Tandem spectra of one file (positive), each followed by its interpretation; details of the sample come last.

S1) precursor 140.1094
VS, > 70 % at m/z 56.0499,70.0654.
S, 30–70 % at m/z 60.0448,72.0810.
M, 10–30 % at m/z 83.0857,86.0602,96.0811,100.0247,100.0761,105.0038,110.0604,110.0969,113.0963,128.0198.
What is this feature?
Small ions: 110.0969 C7H12N+, 100.0761 C5H10NO+, 56.0499 C3H6N+. Formula: undetermined. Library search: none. Elutes at 708 s.

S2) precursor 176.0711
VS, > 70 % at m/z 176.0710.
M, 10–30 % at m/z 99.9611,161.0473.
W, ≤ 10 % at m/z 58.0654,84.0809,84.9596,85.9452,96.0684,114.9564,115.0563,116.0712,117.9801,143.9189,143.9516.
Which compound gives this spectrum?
Ion formula probably C10H10NO2+. The call may need more than this one scan. Elutes at 708 s.

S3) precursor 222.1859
VS, > 70 % at m/z 222.1859 [C14H24NO+ (precursor)].
S, 30–70 % at m/z 107.0495 [C7H7O+].
M, 10–30 % at m/z 119.0496 [C8H7O+],121.0652 [C8H9O+],135.0806 [C9H11O+ (C5H13N lost)].
W, ≤ 10 % at m/z 58.0656 [C3H8N+ dimethyliminium],91.0546 [C7H7+ benzyl/tropylium],113.9539,123.1173 [C9H15+ (C5H9NO lost)],163.0393,177.1276 [C12H17O+ (C2H7N lost)],178.1231 [C11H16NO+ (C3H8 lost)],204.1025,208.0727.
What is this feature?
[M+H]+ of C14H23NO, probably Tapentadol, CCC(c1cccc(O)c1)C(C)CN(C)C. Confidence 0.85. Elutes at 687 s.
Candidates for C14H23NO [M+H]+, with the chance of each: 85% Tapentadol, CCC(c1cccc(O)c1)C(C)CN(C)C | 15% other

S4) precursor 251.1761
VS, > 70 % at m/z 98.9845.
S, 30–70 % at m/z 59.0496 [C3H7O+],86.0967 [C5H12N+].
W, ≤ 10 % at m/z 57.0339 [C3H5O+],80.9483,88.0759 [C4H10NO+],130.0869 [C6H12NO2+],148.0764 [C9H10NO+],251.1776 [C14H23N2O2+ (precursor)].
Identity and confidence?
Ion formula probably C14H23N2O2+. Confidence 0.62. Elutes at 708 s.

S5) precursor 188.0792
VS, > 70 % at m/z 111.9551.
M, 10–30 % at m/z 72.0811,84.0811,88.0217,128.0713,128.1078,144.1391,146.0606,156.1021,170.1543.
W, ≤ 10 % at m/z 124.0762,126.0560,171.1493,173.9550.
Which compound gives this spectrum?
Small ions: 128.0713 C6H10NO2+, 124.0762 C7H10NO+, 84.0811 C5H10N+, 72.0811 C4H10N+. Formula: undetermined. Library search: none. Elutes at 703 s.

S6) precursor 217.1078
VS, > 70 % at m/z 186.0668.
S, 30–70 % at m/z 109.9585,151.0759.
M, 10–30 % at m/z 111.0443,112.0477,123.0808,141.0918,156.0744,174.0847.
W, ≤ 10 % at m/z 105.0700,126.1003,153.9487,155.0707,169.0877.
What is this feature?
Small ions: 155.0707 C8H11O3+, 151.0759 C9H11O2+, 141.0918 C8H13O2+, 123.0808 C8H11O+, 111.0443 C6H7O2+. Formula: undetermined. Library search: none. Elutes at 697 s.

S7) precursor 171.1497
VS, > 70 % at m/z 89.0713 [C3H9N2O+ (C6H10 lost)],171.1496 [C9H19N2O+ (precursor)].
S, 30–70 % at m/z 72.0447 [C3H6NO+ (C6H13N lost)].
M, 10–30 % at m/z 83.0858 [C6H11+ (C3H8N2O lost)].
W, ≤ 10 % at m/z 55.0548 [C4H7+],69.0702 [C5H9+],93.0700 [C7H9+ (C2H10N2O lost)],111.0807 [C7H11O+ (C2H8N2 lost)].
Identity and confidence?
[M+H]+ of C9H18N2O; best candidate, uncertain: 3-Cyclohexyl-1,1-dimethylurea, CN(C)C(=O)NC1CCCCC1. Confidence 0.64. Elutes at 731 s.
Candidates for C9H18N2O [M+H]+, with the chance of each: 64% 3-Cyclohexyl-1,1-dimethylurea, CN(C)C(=O)NC1CCCCC1 | 36% other

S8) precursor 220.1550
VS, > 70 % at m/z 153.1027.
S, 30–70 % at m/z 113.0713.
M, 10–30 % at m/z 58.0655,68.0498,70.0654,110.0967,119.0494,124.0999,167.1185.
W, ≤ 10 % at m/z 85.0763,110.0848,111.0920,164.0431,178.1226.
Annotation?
Likely formula C10H21NO4 ([M+H]+, ion C10H22NO4+). Much of the strong signal is not assigned to this ion. Elutes at 729 s.

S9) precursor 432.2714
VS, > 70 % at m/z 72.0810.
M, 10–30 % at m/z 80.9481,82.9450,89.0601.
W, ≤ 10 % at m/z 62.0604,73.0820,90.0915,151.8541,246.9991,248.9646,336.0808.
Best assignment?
Small ions: 90.0915 C4H12NO+, 89.0601 C4H9O2+, 72.0810 C4H10N+, 62.0604 C2H8NO+. Formula candidates: C20H38N3O7+, score 0.23. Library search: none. Elutes at 707 s.

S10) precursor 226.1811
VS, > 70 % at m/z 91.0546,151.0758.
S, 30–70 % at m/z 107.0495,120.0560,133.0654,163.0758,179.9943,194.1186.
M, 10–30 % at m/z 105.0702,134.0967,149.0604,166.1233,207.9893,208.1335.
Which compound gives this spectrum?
Ion formula probably C13H24NO2+. The call may need more than this one scan. Elutes at 679 s.

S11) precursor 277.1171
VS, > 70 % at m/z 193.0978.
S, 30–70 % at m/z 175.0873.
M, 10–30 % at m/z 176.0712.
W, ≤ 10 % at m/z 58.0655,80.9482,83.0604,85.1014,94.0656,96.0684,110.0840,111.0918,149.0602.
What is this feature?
Small ions: 111.0918 C6H11N2+, 94.0656 C6H8N+, 83.0604 C4H7N2+, 58.0655 C3H8N+. Formula: undetermined. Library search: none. Elutes at 727 s.

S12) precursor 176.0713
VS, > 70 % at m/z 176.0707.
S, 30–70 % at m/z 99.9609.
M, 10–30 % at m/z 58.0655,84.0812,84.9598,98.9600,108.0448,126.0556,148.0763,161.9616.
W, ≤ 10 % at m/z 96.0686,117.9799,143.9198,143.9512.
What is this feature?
Ion formula probably C10H10NO2+. The call may need more than this one scan. Elutes at 683 s.

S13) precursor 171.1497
VS, > 70 % at m/z 89.0712 [C3H9N2O+ (C6H10 lost)],171.1494 [C9H19N2O+ (precursor)].
S, 30–70 % at m/z 72.0447 [C3H6NO+ (C6H13N lost)].
M, 10–30 % at m/z 83.0858 [C6H11+ (C3H8N2O lost)].
W, ≤ 10 % at m/z 55.0547 [C4H7+],69.0702 [C5H9+],93.0700 [C7H9+ (C2H10N2O lost)],107.0856 [C8H11+ (CH8N2O lost)],111.0808 [C7H11O+ (C2H8N2 lost)],139.1319.
Identity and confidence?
[M+H]+ of C9H18N2O; best candidate, uncertain: 3-Cyclohexyl-1,1-dimethylurea, CN(C)C(=O)NC1CCCCC1. Confidence 0.64. Elutes at 677 s.
Candidates for C9H18N2O [M+H]+, with the chance of each: 64% 3-Cyclohexyl-1,1-dimethylurea, CN(C)C(=O)NC1CCCCC1 | 36% other

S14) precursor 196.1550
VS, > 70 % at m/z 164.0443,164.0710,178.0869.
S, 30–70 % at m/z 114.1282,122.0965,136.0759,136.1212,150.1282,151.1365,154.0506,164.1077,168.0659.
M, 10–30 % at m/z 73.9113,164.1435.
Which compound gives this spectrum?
Formula: undetermined. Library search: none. Elutes at 684 s.

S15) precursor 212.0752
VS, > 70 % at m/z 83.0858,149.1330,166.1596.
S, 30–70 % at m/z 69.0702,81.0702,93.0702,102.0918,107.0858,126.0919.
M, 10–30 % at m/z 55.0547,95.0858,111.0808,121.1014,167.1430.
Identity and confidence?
Small ions: 126.0919 C7H12NO+, 121.1014 C9H13+, 111.0808 C7H11O+, 107.0858 C8H11+, 95.0858 C7H11+, 93.0702 C7H9+, 83.0858 C6H11+, 81.0702 C6H9+, 69.0702 C5H9+, 55.0547 C4H7+. Formula: undetermined. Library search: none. Elutes at 733 s.

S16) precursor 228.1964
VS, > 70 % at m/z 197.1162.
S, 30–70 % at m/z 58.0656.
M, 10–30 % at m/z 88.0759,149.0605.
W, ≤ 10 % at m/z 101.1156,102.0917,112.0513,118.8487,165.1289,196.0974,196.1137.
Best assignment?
Ion formula probably C13H26NO2+. Elutes at 679 s.

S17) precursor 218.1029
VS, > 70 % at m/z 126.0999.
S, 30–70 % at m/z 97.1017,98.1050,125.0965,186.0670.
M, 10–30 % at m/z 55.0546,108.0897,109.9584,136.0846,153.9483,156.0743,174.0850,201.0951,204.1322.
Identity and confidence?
Small ions: 55.0546 C4H7+. Formula: undetermined. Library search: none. Elutes at 726 s.

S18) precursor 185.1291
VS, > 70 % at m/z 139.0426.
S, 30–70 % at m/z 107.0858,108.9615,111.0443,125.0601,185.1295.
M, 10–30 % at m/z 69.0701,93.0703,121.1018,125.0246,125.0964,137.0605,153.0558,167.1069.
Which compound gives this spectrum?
Ion formula probably C9H17N2O2+. This scan alone may not settle the call. Elutes at 692 s.

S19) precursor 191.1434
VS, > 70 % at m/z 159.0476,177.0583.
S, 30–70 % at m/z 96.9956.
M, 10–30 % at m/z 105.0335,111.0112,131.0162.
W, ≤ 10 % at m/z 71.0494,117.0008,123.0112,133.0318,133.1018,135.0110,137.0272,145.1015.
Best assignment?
Ion formula probably C13H19O+. Much of the strong signal is not assigned to this ion. Elutes at 739 s.

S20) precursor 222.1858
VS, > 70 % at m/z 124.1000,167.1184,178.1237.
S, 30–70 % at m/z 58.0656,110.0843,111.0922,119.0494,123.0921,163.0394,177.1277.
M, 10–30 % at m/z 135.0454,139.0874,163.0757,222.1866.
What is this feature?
Likely formula C14H23NO ([M+H]+, ion C14H24NO+). Much of the strong signal is not assigned to this ion. Elutes at 709 s.

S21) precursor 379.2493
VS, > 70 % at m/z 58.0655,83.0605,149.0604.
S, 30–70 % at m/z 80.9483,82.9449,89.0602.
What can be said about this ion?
Composition C22H35O5+; not identified further. This scan alone may not settle the call. Elutes at 716 s.

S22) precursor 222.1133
VS, > 70 % at m/z 107.0494 [C7H7O+].
S, 30–70 % at m/z 119.0495 [C8H7O+],121.0652 [C8H9O+],222.1131 [C12H16NO3+ (precursor)].
M, 10–30 % at m/z 58.0655 [C3H8N+],123.1173 [C9H15+ (C3HNO3 lost)],135.0445 [C8H7O2+ (C4H9NO lost)],135.0810 [C9H11O+ (C3H5NO2 lost)],149.0838 [C9H11NO+•],163.0392 [C9H7O3+ (C3H9N lost)],178.1226 [C11H16NO+ (CO2 lost)].
W, ≤ 10 % at m/z 91.0543 [C7H7+],119.0578,208.0724.
Which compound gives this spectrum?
Likely formula C12H15NO3 ([M+H]+, ion C12H16NO3+). Confidence 0.76. Elutes at 685 s.

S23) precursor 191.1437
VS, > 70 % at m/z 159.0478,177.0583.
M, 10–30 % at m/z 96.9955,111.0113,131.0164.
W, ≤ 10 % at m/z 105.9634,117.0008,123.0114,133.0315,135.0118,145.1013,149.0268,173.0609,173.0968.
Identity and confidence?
Ion formula probably C13H19O+. Much of the strong signal is not assigned to this ion. Elutes at 714 s.

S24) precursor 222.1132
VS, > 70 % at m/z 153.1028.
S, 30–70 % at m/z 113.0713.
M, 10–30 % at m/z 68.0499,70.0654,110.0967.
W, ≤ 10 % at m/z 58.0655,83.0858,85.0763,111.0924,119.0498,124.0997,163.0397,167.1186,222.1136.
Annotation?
Ion formula probably C12H16NO3+. The call may need more than this one scan. Much of the strong signal is not assigned to this ion. Elutes at 733 s.

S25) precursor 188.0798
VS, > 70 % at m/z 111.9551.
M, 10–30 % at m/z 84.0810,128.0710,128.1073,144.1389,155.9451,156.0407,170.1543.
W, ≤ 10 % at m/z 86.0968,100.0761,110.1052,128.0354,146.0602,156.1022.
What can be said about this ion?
Small ions: 128.0710 C6H10NO2+, 84.0810 C5H10N+. Formula: undetermined. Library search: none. Elutes at 725 s.

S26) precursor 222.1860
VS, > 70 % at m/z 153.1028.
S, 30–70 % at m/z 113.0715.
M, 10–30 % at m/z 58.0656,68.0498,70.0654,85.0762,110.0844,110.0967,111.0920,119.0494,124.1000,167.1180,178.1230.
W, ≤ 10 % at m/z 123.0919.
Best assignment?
Likely formula C14H23NO ([M+H]+, ion C14H24NO+). Much of the strong signal is not assigned to this ion. Elutes at 734 s.

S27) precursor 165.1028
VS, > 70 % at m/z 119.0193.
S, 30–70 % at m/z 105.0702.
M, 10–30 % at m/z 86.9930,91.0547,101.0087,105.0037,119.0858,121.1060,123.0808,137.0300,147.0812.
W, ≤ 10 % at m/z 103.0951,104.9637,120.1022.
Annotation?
Composition C9H13N2O+; not identified further. This scan alone may not settle the call. Elutes at 680 s.

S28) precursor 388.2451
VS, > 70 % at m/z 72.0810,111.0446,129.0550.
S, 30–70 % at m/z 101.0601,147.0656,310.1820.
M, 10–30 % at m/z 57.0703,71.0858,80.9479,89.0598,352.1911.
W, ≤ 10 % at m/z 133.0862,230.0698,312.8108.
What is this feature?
Formula candidates: C18H34N3O6+, score 0.77. If right, neutral C18H33N3O6, [M+H]+. Assuming C18H34N3O6+: fragments: 147.0656 C6H11O4+, 133.0862 C6H13O3+, 129.0550 C6H9O3+, 111.0446 C6H7O2+, 101.0601 C5H9O2+, 89.0598 C4H9O2+, 72.0810 C4H10N+, 71.0858 C5H11+, 57.0703 C4H9+. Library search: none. Elutes at 691 s.

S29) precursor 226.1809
VS, > 70 % at m/z 81.0702 [C6H9+],91.0546 [C7H7+],97.0652 [C6H9O+],137.1328 [C10H17+ (C3H7NO2 lost)],151.0760,226.1812 [C13H24NO2+ (precursor)].
S, 30–70 % at m/z 107.0495 [C7H7O+],120.0561,133.0653,163.0758,194.1183,208.1702 [C13H22NO+ (H2O lost)].
M, 10–30 % at m/z 135.1174 [C10H15+ (C3H9NO2 lost)],153.1278 [C10H17O+ (C3H7NO lost)].
What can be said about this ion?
Composition C13H24NO2+; not identified further. This scan alone may not settle the call. Confidence 0.97. Elutes at 739 s.

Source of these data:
MS platform: Q Exactive
Preparation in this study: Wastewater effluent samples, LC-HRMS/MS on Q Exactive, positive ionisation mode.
Method: positive mode LC-MS/MS Q Exactive
Material: wastewater effluent
Project: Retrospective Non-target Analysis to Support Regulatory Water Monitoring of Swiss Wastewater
Tags: wastewater, wastewater effluent
Repository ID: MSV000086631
